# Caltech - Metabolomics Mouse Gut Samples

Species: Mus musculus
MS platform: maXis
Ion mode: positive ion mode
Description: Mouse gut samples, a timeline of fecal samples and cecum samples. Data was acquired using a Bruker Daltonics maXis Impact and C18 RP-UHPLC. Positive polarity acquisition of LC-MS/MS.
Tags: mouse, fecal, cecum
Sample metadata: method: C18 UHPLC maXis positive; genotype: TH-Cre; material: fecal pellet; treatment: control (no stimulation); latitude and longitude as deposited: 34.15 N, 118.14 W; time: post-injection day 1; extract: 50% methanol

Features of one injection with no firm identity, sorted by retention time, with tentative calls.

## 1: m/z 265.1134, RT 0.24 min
[246.1315,6]
[246.0856,6]
[235.1474,11]
[222.0909,6]
[197.0566,18]
[179.0471,17]
[174.1074,6]
[166.1052,6]
[165.1035,11] = C9H13N2O+
[161.0304,6]
[159.0874,6]
[157.0704,6] = C8H13OS+
[152.0576,13]
[150.0915,8]
[150.0581,11]
[144.0501,39] = C6H10NOS+
[143.0199,8]
[137.0482,7] = C5H5N4O+
[136.0902,9]
[135.0940,8] = C8H11N2+
[133.0777,10] = C8H9N2+
[130.0902,9]
[129.0061,6]
[123.0757,11]
[123.0584,6]
[122.0726,100] = C6H8N3+
[121.0774,7] = C7H9N2+
[114.0679,7] = C4H8N3O+
[110.0716,8] = C5H8N3+
[98.9770,12]
[97.0306,7]
[95.0616,15] = C5H7N2+
[84.0820,35] = C5H10N+
[84.0450,7] = C4H6NO+
[82.0681,7]
[81.0466,9] = C4H5N2+
What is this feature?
Tentative composition C12H17N4OS+. Class: Diazines. (p = 0.84)

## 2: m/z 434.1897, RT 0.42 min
[434.1913,100] = C17H32N5O4S2+ precursor
[417.1627,9]
[416.1797,7] = C17H30N5O3S2+ (H2O lost)
[393.1831,6]
[392.1780,13]
[375.1577,7] = C15H27N4O3S2+ (C2H5NO lost)
[374.1572,11]
[349.1747,6]
[347.1532,8]
[324.1672,8]
[323.1592,23]
[306.1351,10]
[304.1154,6]
[289.1672,10]
[273.1474,5] = C13H25N2S2+
[272.1439,5]
[257.1987,6] = C12H25N4O2+
[240.1718,24] = C12H22N3O2+
[215.1269,5]
[203.0859,6] = C8H15N2O2S+
[201.0706,37]
[197.0764,7] = C9H13N2OS+
[183.1111,11] = C4H15N4O4+
[169.0983,57] = C8H13N2O2+
[159.0614,6] = C6H11N2OS+
[151.0915,6] = C5H15N2OS+
[146.1658,6] = C7H20N3+
[146.0313,7]
[129.1400,7] = C7H17N2+
[129.1056,6]
[127.0893,23]
[112.0428,8]
[84.0853,6]
[84.0454,5] = C4H6NO+
[72.0851,5]
What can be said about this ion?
Ion C17H32N5O4S2+, likely [M+H]+ of C17H31N5O4S2; structure open. A better scan would help confirm this. (p = 0.80)

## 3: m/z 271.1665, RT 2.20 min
[271.1663,100] = C13H23N2O4+ precursor
[178.0836,5]
[172.0718,6]
[171.1125,11]
[156.1008,5]
[154.0904,11]
[145.1050,5]
[144.1030,7] = C7H14NO2+
[136.0765,23] = C8H10NO+
[135.0947,6]
[108.0820,7] = C7H10N+
[94.0655,13] = C6H8N+
What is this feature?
Ion C13H23N2O4+, likely [M+H]+ of C13H22N2O4; structure open. A better scan would help confirm this. (p = 0.73)
